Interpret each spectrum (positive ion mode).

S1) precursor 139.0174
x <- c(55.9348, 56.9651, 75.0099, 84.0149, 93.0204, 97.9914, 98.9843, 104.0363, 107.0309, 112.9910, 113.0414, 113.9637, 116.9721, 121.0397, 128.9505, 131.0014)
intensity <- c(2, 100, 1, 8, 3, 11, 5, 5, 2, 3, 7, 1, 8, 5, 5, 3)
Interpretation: Reads as calcium adduct ion (CaC4H7N2O+). Estimated probability 0.92. Retention 352 s.

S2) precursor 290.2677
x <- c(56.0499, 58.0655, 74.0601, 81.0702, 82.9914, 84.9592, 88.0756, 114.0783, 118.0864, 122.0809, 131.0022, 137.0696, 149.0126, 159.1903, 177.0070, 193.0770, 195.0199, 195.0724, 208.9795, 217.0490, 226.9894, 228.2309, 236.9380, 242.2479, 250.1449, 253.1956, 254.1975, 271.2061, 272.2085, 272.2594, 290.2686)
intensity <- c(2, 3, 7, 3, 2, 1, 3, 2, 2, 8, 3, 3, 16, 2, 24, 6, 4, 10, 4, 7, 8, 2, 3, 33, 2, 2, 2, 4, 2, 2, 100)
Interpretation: Best ion formula, uncertain: C16H36NO3+. Retention 353 s.

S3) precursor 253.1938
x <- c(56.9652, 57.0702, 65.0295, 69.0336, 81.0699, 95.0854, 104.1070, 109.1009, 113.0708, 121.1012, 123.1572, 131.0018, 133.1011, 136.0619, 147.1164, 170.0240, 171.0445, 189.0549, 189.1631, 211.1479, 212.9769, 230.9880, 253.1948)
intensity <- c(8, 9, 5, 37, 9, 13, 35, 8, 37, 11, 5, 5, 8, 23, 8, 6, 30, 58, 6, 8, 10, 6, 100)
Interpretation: The ion is C19H25+. This scan alone may not settle the call. Much of the strong signal is not assigned to this ion. Retention 356 s.

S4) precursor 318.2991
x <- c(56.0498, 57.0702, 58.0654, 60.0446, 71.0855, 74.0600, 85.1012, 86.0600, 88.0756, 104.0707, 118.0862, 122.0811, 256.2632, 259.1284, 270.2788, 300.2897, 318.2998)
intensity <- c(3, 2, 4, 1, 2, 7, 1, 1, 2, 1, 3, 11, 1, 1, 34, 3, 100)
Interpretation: [M+H]+ of C18H39NO3; a weak lead is N,N-bis(2-hydroxyethyl)tetradecan-1-amine oxide, CCCCCCCCCCCCCC[N+]([O-])(CCO)CCO or something close to it. Estimated probability 0.68. Retention 357 s.
Chance of each structure for C18H39NO3 [M+H]+: 0.68 N,N-bis(2-hydroxyethyl)tetradecan-1-amine oxide, CCCCCCCCCCCCCC[N+]([O-])(CCO)CCO | 0.32 something else
Peaks: 56.0498 C3H6N+ | 57.0702 C4H9+ | 58.0654 C3H8N+ | 60.0446 C2H6NO+ | 71.0855 C5H11+ | 74.0600 C3H8NO+ | 88.0756 C4H10NO+ | 118.0862 C5H12NO2+ | 122.0811 C4H12NO3+ | 270.2788 C17H36NO+ (CH4O2 lost) | 300.2897 C18H38NO2+ (H2O lost) | 318.2998 C18H40NO3+ precursor

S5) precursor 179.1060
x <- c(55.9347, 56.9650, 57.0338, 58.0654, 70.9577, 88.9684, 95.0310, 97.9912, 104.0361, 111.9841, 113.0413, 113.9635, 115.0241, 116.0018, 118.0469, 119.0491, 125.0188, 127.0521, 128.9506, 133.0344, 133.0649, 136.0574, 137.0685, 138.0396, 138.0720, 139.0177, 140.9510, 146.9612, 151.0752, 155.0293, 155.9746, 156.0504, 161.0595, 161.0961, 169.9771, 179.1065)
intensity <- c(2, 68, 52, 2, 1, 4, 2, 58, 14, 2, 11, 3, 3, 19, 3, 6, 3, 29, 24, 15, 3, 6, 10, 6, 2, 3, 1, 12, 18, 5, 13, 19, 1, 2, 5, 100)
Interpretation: Best ion formula, uncertain: C11H15O2+. The call may need more than this one scan. Much of the strong signal is not assigned to this ion. Retention 362 s.

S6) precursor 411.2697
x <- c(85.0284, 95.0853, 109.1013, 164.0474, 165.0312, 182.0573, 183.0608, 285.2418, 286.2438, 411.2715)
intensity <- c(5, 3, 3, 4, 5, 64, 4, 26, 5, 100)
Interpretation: Fragments with one fitting formula: 109.1013 C8H13+, 85.0284 C4H5O2+. Candidate ion formulas, none certain: C21H40NaO6+ 0.12. Retention 365 s.

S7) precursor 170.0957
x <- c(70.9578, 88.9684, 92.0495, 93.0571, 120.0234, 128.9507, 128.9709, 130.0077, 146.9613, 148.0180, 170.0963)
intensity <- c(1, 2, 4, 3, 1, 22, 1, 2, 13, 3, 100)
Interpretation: Best ion formula, uncertain: C12H12N+. Retention 368 s.

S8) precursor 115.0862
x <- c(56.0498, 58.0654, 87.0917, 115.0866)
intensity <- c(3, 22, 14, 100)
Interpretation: Likely formula C5H10N2O ([M+H]+, ion C5H11N2O+). Estimated probability 0.90. Retention 368 s.
Chance of each structure for C5H10N2O [M+H]+: 0.34 1,3-Dimethyl-2-imidazolidinone, CN1CCN(C)C1=O | 0.07 1-methylpiperazin-2-one, CN1CCNCC1=O | 0.59 something else
Peaks: 56.0498 C3H6N+ (C2H5NO lost) | 58.0654 C3H8N+ (C2H3NO lost) | 87.0917 C4H11N2+ (CO lost) | 115.0866 C5H11N2O+ precursor

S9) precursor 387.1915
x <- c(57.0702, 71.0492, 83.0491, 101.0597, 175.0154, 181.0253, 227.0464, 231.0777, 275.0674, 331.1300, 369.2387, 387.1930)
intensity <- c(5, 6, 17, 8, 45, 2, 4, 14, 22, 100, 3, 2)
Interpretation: Best ion formula, uncertain: C21H27N2O5+. Estimated probability 0.75. Retention 369 s.
Peaks: 57.0702 C4H9+ | 71.0492 C4H7O+ | 83.0491 C5H7O+ | 101.0597 C5H9O2+ | 331.1300 C17H19N2O5+ (C4H8 lost) | 387.1930 C21H27N2O5+ precursor

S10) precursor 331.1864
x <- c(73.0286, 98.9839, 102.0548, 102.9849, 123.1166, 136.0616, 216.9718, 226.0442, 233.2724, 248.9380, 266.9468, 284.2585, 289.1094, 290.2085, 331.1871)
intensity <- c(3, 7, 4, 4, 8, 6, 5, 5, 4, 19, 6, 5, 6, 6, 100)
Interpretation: Best ion formula, uncertain: C18H28NaO4+. This scan alone may not settle the call. Retention 372 s.

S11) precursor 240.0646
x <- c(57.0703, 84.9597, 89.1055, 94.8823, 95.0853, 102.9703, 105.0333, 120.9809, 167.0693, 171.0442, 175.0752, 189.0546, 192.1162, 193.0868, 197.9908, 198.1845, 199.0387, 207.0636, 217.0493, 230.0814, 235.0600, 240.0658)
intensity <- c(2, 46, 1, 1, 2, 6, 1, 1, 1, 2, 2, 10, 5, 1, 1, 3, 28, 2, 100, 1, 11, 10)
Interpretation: Reads as calcium adduct ion (CaC8H14N3O3+). Estimated probability 0.84. Retention 372 s.

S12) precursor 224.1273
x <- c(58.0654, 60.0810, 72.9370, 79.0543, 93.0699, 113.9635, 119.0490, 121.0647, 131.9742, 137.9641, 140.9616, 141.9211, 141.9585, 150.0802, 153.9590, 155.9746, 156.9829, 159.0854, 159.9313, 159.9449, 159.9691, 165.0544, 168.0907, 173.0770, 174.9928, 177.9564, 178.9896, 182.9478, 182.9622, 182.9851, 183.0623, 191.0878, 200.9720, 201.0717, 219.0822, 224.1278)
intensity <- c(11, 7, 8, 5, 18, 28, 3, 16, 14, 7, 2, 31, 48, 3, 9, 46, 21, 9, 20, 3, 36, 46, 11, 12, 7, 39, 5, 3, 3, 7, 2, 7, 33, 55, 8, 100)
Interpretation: Best ion formula, uncertain: C12H18NO3+. Much of the strong signal is not assigned to this ion. Retention 381 s.

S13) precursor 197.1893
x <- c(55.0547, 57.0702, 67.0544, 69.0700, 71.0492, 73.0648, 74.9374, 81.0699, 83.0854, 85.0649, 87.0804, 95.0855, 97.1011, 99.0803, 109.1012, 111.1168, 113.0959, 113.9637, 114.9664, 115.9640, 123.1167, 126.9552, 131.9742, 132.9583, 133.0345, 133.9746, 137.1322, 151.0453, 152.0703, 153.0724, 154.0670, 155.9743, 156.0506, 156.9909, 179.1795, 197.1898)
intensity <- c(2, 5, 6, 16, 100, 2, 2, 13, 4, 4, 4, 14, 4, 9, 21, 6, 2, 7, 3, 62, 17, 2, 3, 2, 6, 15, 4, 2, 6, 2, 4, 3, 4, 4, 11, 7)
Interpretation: Likely formula C13H24O ([M+H]+, ion C13H25O+). Estimated probability 0.77. Retention 381 s.
Peaks: 57.0702 C4H9+ | 67.0544 C5H7+ | 69.0700 C5H9+ | 71.0492 C4H7O+ | 81.0699 C6H9+ | 83.0854 C6H11+ | 95.0855 C7H11+ | 99.0803 C6H11O+ (C7H14 lost) | 109.1012 C8H13+ (C5H12O lost) | 111.1168 C8H15+ (C5H10O lost) | 123.1167 C9H15+ (C4H10O lost) | 137.1322 C10H17+ (C3H8O lost) | 179.1795 C13H23+ (H2O lost) | 197.1898 C13H25O+ precursor

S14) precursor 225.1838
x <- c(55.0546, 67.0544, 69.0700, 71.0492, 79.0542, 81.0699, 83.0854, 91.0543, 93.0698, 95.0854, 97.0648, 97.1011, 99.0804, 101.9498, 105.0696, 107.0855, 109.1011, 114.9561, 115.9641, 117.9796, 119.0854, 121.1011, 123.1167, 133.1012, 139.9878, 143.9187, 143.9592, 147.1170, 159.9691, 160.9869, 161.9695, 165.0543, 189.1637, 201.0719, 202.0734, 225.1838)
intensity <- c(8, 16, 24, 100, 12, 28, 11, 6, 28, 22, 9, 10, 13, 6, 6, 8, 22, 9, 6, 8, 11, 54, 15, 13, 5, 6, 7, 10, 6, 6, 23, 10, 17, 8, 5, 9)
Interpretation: Likely formula C14H24O2 ([M+H]+, ion C14H25O2+). Estimated probability 0.81. Retention 381 s.
Peaks: 55.0546 C4H7+ | 67.0544 C5H7+ | 69.0700 C5H9+ | 71.0492 C4H7O+ | 79.0542 C6H7+ | 81.0699 C6H9+ | 83.0854 C6H11+ | 91.0543 C7H7+ | 93.0698 C7H9+ | 95.0854 C7H11+ | 97.0648 C6H9O+ | 97.1011 C7H13+ | 99.0804 C6H11O+ | 105.0696 C8H9+ | 107.0855 C8H11+ | 109.1011 C8H13+ | 119.0854 C9H11+ | 121.1011 C9H13+ | 123.1167 C9H15+ | 147.1170 C11H15+ (C3H10O2 lost) | 189.1637 C14H21+ (2 H2O lost) | 225.1838 C14H25O2+ precursor

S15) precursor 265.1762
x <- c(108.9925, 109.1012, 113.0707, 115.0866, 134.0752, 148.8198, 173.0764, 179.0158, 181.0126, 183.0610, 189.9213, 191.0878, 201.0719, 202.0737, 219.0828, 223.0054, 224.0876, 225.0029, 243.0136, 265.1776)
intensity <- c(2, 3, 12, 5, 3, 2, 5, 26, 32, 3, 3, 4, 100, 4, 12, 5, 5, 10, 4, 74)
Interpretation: The ion is C14H26NaO3+. Another ion of the same compound would help confirm this. Much of the strong signal is not assigned to this ion. Retention 382 s.

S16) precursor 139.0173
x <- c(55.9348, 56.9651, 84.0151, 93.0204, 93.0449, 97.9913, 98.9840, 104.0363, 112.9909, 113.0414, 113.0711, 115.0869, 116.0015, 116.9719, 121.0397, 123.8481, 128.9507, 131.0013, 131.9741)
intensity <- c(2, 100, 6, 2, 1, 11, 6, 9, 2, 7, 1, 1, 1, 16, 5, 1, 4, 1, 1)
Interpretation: Reads as calcium adduct ion (CaC4H7N2O+). Estimated probability 0.92. Retention 382 s.

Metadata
Species: Equus quagga boehmi
Instrument: Q Exactive
Sample: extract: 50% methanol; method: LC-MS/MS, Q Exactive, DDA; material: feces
Study: LC-MS/MS metabolomes of fecal samples from zoo mammals
